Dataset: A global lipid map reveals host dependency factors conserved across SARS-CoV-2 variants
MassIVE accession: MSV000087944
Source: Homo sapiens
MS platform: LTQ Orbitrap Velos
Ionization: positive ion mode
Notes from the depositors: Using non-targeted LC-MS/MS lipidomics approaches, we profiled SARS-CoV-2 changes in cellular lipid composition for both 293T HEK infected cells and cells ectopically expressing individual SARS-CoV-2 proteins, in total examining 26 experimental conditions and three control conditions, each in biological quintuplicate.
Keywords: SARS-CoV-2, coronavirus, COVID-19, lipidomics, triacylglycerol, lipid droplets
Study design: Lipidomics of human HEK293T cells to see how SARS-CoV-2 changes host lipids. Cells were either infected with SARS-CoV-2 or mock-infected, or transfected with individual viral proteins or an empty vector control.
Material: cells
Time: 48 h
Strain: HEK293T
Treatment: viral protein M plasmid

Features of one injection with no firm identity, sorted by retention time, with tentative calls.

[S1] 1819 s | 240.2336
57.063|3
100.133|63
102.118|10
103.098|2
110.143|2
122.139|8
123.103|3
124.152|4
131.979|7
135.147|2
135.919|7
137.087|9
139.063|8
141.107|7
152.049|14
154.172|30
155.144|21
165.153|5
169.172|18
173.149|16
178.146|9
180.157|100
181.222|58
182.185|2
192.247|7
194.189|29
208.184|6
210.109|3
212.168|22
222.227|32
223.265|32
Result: Ion formula probably C15H30NO+. Some main peaks are unassigned, so the spectrum may be mixed.

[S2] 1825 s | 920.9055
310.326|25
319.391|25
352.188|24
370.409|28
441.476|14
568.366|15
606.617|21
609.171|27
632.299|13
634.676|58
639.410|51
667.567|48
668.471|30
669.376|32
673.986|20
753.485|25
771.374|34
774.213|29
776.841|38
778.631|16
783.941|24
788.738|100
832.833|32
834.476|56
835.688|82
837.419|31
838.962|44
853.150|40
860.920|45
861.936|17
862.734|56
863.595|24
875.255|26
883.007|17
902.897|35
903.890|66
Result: Ion formula probably C59H118NO5+.

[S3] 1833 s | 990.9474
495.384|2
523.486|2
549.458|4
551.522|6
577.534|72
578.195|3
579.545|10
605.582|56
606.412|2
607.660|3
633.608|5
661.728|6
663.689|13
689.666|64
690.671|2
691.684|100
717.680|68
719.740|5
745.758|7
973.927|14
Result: Composition C63H124NO6+; not identified further.

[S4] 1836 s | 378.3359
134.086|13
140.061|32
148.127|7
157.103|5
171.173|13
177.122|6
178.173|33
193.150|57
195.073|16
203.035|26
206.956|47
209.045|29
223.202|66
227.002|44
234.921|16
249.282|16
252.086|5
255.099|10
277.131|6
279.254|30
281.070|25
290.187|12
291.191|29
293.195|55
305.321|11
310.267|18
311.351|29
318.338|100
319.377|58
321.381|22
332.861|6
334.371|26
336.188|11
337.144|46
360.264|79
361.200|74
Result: Ion formula probably C22H45NNaO2+. This ion alone may not settle the call.

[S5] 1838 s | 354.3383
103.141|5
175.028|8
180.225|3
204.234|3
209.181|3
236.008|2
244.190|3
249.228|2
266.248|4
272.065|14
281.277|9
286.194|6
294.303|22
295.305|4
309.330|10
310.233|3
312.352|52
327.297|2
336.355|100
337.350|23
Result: Ion formula probably C22H44NO2+. Some main peaks are unassigned, so the spectrum may be mixed.

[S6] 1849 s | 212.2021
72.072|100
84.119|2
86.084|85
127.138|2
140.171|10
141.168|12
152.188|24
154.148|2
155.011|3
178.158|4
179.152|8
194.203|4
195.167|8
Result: Ion formula probably C13H26NO+. Some main peaks are unassigned, so the spectrum may be mixed.

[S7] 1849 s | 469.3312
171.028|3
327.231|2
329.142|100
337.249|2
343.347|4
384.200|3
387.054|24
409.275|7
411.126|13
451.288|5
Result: Ion formula probably C28H46NaO4+. This scan alone may not settle the call. Some main peaks are unassigned, so the spectrum may be mixed.

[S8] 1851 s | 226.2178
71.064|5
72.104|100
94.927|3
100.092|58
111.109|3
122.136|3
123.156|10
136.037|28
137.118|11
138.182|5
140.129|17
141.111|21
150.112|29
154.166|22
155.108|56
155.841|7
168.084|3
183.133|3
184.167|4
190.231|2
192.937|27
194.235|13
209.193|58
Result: Ion formula probably C14H28NO+. This scan alone may not settle the call. Some main peaks are unassigned, so the spectrum may be mixed.

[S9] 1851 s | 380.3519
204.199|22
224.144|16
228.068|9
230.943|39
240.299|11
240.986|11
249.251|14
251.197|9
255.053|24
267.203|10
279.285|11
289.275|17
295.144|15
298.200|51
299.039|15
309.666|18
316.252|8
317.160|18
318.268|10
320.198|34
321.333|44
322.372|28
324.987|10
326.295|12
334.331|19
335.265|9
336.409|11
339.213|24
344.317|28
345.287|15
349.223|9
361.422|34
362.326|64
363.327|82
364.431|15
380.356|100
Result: Ion formula probably C22H47NNaO2+. This ion alone may not settle the call.

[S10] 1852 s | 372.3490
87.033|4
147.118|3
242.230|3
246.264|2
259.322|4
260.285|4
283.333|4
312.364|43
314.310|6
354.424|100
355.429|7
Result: Ion formula probably C22H46NO3+. Some main peaks are unassigned, so the spectrum may be mixed.

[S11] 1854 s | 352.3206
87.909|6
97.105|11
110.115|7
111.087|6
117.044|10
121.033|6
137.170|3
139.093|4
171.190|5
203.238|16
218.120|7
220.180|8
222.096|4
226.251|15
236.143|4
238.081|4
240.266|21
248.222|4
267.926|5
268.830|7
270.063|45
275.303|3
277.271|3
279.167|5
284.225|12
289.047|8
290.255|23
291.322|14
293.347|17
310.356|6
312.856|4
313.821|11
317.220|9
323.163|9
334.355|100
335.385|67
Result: Composition C20H43NNaO2+; not identified further. This ion alone may not settle the call. Some main peaks are unassigned, so the spectrum may be mixed.

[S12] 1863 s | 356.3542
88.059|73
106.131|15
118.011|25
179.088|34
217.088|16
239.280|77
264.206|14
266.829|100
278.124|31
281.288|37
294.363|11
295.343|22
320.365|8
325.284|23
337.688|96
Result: Composition C22H46NO2+; not identified further. Some main peaks are unassigned, so the spectrum may be mixed.

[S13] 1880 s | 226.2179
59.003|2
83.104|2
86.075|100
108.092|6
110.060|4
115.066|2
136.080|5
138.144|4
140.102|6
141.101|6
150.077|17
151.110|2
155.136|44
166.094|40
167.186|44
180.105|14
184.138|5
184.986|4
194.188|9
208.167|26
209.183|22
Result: Ion formula probably C14H28NO+. This scan alone may not settle the call. Some main peaks are unassigned, so the spectrum may be mixed.

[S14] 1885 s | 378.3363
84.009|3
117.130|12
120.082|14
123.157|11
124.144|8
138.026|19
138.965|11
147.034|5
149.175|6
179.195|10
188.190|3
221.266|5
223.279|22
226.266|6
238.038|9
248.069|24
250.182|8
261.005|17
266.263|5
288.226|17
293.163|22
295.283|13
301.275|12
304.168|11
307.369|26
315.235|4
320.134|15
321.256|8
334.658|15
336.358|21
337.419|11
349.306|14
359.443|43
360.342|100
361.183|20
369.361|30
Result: Composition C22H45NNaO2+; not identified further. This ion alone may not settle the call. Some main peaks are unassigned, so the spectrum may be mixed.

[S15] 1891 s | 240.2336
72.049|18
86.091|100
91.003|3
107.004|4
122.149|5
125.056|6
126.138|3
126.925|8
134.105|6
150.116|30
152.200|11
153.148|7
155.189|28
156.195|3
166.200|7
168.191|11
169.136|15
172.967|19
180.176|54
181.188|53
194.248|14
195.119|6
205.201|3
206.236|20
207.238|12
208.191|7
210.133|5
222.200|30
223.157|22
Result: Ion formula probably C15H30NO+. This scan alone may not settle the call. Some main peaks are unassigned, so the spectrum may be mixed.
